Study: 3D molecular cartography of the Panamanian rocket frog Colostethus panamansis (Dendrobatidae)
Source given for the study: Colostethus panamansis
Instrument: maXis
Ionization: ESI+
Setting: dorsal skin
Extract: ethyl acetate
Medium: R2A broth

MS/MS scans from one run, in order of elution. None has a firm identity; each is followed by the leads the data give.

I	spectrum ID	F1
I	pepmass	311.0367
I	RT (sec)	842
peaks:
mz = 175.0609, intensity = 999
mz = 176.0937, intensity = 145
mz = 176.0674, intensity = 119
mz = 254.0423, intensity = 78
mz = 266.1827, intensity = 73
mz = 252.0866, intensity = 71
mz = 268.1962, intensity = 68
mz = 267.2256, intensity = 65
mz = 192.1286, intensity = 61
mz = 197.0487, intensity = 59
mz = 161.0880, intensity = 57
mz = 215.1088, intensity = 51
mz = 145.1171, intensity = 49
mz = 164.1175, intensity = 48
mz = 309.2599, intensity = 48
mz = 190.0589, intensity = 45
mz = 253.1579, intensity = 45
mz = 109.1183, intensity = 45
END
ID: Tentative formulas, best first: C9H15N2O6S2+, score 0.09. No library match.

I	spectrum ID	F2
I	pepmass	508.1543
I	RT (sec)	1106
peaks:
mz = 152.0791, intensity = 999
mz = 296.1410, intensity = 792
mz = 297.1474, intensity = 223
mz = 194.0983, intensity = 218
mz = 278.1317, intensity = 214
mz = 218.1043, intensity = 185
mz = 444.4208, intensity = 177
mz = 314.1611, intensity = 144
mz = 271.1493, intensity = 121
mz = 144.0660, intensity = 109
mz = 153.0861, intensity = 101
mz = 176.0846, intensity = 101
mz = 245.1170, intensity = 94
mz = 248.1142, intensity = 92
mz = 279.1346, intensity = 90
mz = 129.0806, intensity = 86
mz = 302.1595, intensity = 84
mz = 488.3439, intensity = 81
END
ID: Tentative formulas, best first: C22H26N3O11+, score 0.09. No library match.

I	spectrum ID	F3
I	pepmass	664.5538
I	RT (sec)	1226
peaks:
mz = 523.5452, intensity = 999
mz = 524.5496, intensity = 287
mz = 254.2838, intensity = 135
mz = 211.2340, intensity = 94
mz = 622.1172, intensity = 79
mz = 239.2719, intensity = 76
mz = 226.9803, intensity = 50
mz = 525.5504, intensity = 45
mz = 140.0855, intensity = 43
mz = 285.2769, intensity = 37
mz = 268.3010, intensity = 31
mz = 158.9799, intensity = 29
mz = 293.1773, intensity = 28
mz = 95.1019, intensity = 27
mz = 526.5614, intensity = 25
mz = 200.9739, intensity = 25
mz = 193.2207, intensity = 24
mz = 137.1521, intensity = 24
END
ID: Tentative formulas, best first: C40H74NO6+, score 0.31. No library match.
